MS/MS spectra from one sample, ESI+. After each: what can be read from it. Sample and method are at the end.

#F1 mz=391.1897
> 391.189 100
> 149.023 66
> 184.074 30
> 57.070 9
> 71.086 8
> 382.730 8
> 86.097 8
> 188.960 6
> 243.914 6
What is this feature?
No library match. Formula: undetermined. tR 11.6 min.

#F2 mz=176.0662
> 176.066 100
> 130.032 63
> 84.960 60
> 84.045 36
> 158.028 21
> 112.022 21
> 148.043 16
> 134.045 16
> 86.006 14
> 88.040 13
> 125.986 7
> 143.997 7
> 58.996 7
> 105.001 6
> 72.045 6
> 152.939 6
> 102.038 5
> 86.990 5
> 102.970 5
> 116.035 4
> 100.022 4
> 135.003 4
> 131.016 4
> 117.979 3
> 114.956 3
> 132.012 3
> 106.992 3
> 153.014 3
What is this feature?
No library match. Formula: undetermined. tR 0.8 min.

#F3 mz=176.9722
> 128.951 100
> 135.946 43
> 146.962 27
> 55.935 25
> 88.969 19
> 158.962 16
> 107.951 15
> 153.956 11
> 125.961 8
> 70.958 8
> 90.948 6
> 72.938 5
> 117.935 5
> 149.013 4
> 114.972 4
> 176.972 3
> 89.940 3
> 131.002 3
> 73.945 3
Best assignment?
Likely inorganic or metal-containing ion. tR 15.0 min.

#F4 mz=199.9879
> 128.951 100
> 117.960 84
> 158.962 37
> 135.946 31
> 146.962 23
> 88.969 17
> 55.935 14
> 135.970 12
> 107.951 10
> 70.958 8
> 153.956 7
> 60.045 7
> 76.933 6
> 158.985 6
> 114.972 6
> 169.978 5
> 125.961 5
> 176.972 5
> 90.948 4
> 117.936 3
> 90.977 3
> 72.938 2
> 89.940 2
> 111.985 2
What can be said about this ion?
Likely inorganic or metal-containing ion. tR 10.5 min.

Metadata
Organism: Mus musculus
Instrument: Q Exactive
Preparation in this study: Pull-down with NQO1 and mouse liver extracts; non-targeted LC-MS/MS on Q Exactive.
Sample metadata: material: liver extract
Project: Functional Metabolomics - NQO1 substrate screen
